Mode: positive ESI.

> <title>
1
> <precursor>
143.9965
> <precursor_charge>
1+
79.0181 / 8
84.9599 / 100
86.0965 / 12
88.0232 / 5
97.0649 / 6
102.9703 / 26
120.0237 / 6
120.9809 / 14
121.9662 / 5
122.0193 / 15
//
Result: Likely inorganic or metal-containing ion. Confidence 0.80. Observed at 0.7 min.

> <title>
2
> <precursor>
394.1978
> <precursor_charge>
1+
72.0811 / 53 C4H10N+
86.0966 / 14 C5H12N+
120.0808 / 100 C8H10N+
129.1024 / 14 C6H13N2O+
148.0605 / 15 C5H10NO4+
150.0914 / 12 C9H12NO+
219.1495 / 61 C13H19N2O+
247.1468 / 18
309.1800 / 26 C16H25N2O4+ loss of C3H3NO2
310.1837 / 12
//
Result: Tentatively Val-Phe-Glu, CC(C)C(N)C(=O)NC(Cc1ccccc1)C(=O)NC(CCC(=O)O)C(=O)O or a related isomer (C19H27N3O6, [M+H]+). Confidence 0.51. Observed at 1.4 min.
Candidates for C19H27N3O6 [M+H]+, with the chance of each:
- 0.51 Val-Phe-Glu, CC(C)C(N)C(=O)NC(Cc1ccccc1)C(=O)NC(CCC(=O)O)C(=O)O
- 0.49 not listed

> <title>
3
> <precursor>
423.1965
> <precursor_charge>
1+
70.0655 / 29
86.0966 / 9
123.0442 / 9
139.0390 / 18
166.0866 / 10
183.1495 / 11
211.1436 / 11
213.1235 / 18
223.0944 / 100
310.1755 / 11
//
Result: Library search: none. No confident formula. Low-mass fragments fit 139.0390 C7H7O3+, 123.0442 C7H7O2+, 86.0966 C5H12N+, 70.0655 C4H8N+. Observed at 1.5 min.

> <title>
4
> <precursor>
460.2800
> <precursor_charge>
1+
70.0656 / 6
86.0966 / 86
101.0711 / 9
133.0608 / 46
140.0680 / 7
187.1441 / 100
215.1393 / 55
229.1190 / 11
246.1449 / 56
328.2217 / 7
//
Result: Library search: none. Candidate ion formulas, none certain: C25H38N3O5+ (89% of fragment height). Low-mass fragments fit 101.0711 C4H9N2O+, 86.0966 C5H12N+, 70.0656 C4H8N+. Observed at 1.5 min.

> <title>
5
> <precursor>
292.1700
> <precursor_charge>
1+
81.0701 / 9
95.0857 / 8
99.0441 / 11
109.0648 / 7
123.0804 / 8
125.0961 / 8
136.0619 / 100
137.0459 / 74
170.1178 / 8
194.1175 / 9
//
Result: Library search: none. No confident formula. Low-mass fragments fit 170.1178 C9H16NO2+, 109.0648 C7H9O+, 99.0441 C5H7O2+, 95.0857 C7H11+, 81.0701 C6H9+. Observed at 2.8 min.

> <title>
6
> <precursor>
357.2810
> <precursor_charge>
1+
57.0705 / 17 C4H9+
69.0703 / 16 C5H9+
81.0701 / 21 C6H9+
95.0857 / 28 C7H11+
109.1013 / 16 C8H13+
121.1013 / 17
201.1277 / 29 C14H17O+
321.2802 / 31
339.2697 / 16 C24H35O+ loss of H2O
357.2808 / 100 C24H37O2+ precursor
//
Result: Ion formula C24H37O2+; adduct and structure open. Confidence 0.99. Observed at 5.6 min.

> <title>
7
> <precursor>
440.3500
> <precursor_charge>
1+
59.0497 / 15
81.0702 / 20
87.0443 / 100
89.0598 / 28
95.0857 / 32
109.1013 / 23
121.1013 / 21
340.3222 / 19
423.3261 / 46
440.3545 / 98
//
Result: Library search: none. No confident formula. Low-mass fragments fit 109.1013 C8H13+, 95.0857 C7H11+, 89.0598 C4H9O2+, 87.0443 C4H7O2+, 81.0702 C6H9+, 59.0497 C3H7O+. Observed at 5.9 min.

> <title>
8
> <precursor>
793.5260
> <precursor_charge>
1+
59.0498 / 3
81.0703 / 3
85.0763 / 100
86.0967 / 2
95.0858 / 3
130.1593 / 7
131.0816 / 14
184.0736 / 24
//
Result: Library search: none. No confident formula. Low-mass fragments fit 131.0816 C5H11N2O2+, 130.1593 C8H20N+, 85.0763 C4H9N2+. Observed at 6.0 min.

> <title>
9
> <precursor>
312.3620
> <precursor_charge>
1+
57.0705 / 4 C4H9+
60.0813 / 5 C3H10N+
71.0860 / 3 C5H11+
73.0288 / 4
74.0968 / 18 C4H12N+
85.1015 / 2 C6H13+
89.0598 / 2
133.0859 / 2
239.1494 / 2
312.3624 / 100 C21H46N+ precursor
//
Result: Tentative composition C21H46N+. Class: Organonitrogen compounds. Confidence 0.70. Observed at 6.1 min.
Candidates, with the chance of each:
- 0.09 trimethyl(octadecyl)azanium, CCCCCCCCCCCCCCCCCC[N+](C)(C)C as [M]+
- 0.04 N-methyl-N-propylheptadecan-1-amine, CCCCCCCCCCCCCCCCCN(C)CCC as [M+H]+
- 0.87 not listed

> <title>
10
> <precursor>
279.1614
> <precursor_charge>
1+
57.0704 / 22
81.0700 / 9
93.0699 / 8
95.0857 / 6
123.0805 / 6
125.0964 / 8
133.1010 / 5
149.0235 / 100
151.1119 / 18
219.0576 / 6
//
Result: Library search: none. Candidate ion formulas, none certain: C13H27O4S+ (92% of fragment height). Low-mass fragments fit 95.0857 C7H11+, 93.0699 C7H9+, 81.0700 C6H9+, 57.0704 C4H9+. Observed at 6.8 min.

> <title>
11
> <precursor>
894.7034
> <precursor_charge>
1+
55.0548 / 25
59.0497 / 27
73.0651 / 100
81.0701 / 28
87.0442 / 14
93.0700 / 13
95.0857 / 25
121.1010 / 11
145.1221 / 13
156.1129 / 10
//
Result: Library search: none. No confident formula. Low-mass fragments fit 156.1129 C7H14N3O+, 95.0857 C7H11+, 93.0700 C7H9+, 87.0442 C4H7O2+, 81.0701 C6H9+, 73.0651 C4H9O+, 59.0497 C3H7O+, 55.0548 C4H7+. Observed at 7.4 min.

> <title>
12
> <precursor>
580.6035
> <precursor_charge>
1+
59.0497 / 4 C3H7O+
87.0442 / 15 C4H7O2+
95.0856 / 4 C7H11+
109.1011 / 4 C8H13+
262.2531 / 20 C18H32N+
263.2567 / 4
268.2998 / 4 C18H38N+
298.3457 / 4 C20H44N+
310.3109 / 4 C20H40NO+
580.6028 / 100 C38H78NO2+ precursor
//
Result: Tentative composition C38H78NO2+. Confidence 0.51. Observed at 7.5 min.

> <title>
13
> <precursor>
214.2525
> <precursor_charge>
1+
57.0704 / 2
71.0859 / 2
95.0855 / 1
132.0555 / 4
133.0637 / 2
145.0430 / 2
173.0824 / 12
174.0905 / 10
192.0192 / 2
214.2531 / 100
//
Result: Tentative composition C14H32N+. Observed at 7.6 min.

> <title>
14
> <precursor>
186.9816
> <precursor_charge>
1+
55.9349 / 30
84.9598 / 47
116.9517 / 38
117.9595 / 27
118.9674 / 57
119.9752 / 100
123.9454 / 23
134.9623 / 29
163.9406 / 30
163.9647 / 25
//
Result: Likely inorganic or metal-containing ion. Confidence 0.80. Observed at 7.9 min.

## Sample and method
Organism: Homo sapiens
MS platform: Q Exactive
Material: vagina
Method: C18 positive ESI, Q Exactive
Extract: ethanol-water (9:1)
Clinical group: healthy
Dataset: Amerindians UrbanizationGradient
Keywords: feces, urine, skin, urban
